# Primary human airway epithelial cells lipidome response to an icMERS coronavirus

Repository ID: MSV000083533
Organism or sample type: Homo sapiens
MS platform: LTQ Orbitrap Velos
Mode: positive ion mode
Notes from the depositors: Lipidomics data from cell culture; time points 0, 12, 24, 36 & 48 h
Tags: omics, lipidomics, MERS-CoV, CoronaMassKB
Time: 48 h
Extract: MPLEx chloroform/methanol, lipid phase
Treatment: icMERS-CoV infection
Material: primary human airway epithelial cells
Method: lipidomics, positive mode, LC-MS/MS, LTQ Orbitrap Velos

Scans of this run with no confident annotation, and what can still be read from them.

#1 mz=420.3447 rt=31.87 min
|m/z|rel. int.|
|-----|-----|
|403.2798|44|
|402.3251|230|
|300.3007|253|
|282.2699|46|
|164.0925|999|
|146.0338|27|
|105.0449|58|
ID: Ion formula C26H46NO3+; adduct and structure open. A better scan would help confirm this. Much of the strong signal is not assigned to this ion.

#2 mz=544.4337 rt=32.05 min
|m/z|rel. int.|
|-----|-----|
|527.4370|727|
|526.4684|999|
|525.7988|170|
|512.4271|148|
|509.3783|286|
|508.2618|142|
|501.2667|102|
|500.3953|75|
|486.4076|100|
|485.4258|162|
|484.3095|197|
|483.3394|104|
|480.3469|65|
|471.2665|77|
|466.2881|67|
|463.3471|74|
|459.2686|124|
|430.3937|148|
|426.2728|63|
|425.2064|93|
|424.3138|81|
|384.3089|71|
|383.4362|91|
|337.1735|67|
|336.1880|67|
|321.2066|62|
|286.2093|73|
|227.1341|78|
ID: Best ion formula, uncertain: C34H58NO4+. A better scan would help confirm this.

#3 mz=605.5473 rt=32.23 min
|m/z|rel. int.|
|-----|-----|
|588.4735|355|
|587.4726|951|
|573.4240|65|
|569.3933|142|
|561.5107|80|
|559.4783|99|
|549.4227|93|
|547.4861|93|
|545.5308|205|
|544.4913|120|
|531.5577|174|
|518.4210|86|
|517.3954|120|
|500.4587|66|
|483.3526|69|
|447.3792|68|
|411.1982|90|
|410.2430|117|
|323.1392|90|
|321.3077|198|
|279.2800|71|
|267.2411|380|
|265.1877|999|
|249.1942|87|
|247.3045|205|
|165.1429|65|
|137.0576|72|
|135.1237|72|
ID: Ion formula C39H73O4+; adduct and structure open. A better scan would help confirm this.

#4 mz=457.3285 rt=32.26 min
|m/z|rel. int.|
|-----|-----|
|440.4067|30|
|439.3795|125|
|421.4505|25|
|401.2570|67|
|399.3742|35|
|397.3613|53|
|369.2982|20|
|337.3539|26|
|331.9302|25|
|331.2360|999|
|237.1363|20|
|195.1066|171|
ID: Best ion formula, uncertain: C29H45O4+. A better scan would help confirm this. Much of the strong signal is not assigned to this ion.

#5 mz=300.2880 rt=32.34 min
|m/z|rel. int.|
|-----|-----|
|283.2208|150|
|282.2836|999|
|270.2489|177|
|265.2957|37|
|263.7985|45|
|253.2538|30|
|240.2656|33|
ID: Ion formula C18H38NO2+; adduct and structure open. Much of the strong signal is not assigned to this ion.

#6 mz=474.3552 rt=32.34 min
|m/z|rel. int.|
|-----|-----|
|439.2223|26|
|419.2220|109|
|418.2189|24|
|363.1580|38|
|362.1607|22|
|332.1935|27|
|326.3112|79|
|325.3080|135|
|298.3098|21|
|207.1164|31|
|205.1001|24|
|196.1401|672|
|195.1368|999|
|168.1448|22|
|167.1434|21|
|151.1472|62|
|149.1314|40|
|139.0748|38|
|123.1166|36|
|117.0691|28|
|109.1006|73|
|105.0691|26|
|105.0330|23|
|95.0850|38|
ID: Low-mass fragments fit 151.1472 C11H19+, 109.1006 C8H13+. No formula scored well. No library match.

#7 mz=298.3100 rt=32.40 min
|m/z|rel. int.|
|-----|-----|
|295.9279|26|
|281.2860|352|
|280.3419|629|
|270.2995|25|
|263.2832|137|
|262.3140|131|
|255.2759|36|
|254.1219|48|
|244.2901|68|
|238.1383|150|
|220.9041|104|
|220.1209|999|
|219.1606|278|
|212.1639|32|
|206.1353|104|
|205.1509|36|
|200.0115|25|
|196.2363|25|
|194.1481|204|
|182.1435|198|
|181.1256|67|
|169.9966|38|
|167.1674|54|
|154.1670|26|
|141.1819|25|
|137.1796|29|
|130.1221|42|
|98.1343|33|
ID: Best ion formula, uncertain: C19H40NO+. A better scan would help confirm this.

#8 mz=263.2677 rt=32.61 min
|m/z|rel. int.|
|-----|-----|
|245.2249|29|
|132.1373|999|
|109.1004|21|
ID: Best ion formula, uncertain: C14H35N2O2+.
Assigned peaks: 132.1373: C7H18NO+

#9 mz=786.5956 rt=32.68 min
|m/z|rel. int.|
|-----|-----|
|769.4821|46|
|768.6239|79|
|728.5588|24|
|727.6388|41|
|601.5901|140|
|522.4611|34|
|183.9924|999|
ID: Best ion formula, uncertain: C44H85NO8P+.

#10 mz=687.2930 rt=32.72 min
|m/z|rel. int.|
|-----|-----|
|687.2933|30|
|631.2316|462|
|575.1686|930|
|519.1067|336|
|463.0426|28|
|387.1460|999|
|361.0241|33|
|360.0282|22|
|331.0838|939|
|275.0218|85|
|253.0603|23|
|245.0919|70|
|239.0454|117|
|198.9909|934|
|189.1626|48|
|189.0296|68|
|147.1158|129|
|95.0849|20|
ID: Neutral losses: C4H8 to 631.2316. Low-mass fragments fit 147.1158 C11H15+. No formula scored well. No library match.

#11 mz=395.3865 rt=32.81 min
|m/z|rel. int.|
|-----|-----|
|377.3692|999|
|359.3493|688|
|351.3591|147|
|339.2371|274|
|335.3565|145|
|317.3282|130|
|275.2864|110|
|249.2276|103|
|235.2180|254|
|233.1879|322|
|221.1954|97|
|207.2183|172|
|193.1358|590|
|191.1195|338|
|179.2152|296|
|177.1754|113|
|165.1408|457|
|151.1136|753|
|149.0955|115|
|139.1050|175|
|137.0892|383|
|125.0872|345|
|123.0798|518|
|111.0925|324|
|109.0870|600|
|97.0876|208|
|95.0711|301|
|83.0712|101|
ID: Ion formula C26H51O2+; adduct and structure open. A better scan would help confirm this. Much of the strong signal is not assigned to this ion.

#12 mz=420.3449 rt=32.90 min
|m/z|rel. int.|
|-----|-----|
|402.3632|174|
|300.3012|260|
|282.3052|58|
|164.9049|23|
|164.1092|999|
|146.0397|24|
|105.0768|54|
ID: Best ion formula, uncertain: C26H46NO3+. Much of the strong signal is not assigned to this ion.

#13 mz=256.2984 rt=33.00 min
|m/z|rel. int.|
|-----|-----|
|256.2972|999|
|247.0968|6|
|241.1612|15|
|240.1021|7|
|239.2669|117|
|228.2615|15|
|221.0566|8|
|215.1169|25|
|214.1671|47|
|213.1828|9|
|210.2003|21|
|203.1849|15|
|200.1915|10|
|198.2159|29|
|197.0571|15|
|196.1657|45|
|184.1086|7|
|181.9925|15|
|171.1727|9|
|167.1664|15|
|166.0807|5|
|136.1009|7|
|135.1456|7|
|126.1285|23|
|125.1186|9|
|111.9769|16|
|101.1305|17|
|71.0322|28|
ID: Best ion formula, uncertain: C17H38N+.

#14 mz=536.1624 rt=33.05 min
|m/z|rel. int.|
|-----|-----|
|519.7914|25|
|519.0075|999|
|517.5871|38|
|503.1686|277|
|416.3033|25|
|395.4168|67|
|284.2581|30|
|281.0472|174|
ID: Likely siloxane background ion. A better scan would help confirm this.

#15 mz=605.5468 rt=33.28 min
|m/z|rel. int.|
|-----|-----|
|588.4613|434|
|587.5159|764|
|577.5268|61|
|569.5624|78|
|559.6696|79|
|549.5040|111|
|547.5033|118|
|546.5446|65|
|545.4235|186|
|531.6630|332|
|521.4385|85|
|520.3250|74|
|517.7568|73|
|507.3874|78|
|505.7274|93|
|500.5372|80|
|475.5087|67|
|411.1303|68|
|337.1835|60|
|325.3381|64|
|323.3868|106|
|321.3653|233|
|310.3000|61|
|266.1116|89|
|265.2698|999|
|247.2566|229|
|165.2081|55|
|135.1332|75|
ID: Ion formula C39H73O4+; adduct and structure open. A better scan would help confirm this.

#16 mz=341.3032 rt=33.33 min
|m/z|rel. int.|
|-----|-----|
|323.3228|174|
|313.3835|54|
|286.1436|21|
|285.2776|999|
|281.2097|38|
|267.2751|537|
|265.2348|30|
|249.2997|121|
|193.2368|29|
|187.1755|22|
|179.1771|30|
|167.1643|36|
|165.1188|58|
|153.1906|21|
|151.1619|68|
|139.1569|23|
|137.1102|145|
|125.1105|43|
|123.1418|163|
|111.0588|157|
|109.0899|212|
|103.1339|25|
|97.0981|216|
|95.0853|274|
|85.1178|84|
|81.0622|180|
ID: Ion formula C21H41O3+; adduct and structure open.

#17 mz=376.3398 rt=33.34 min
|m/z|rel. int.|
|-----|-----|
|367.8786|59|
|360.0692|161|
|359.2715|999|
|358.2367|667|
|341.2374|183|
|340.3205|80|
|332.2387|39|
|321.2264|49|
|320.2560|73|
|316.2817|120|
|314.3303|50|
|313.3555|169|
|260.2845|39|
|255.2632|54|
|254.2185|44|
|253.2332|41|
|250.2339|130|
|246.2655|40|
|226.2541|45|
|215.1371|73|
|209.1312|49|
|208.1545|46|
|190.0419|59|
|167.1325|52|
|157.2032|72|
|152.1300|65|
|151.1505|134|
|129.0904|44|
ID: Best ion formula, uncertain: C21H46NO4+. Much of the strong signal is not assigned to this ion.

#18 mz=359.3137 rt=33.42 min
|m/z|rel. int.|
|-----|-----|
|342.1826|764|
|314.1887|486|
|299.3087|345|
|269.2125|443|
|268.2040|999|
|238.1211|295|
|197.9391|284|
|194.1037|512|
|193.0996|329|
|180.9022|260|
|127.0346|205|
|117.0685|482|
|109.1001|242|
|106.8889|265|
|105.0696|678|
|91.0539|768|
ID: Best ion formula, uncertain: C21H43O4+. This ion alone may not settle the call.

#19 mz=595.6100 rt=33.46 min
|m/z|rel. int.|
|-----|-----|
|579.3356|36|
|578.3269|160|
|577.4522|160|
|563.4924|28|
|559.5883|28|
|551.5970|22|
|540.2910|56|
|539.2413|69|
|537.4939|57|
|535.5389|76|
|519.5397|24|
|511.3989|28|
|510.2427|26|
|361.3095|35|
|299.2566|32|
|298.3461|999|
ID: Best ion formula, uncertain: C38H79N2O2+.
Assigned peaks: 298.3461: C20H44N+ | 535.5389: C36H71O2+
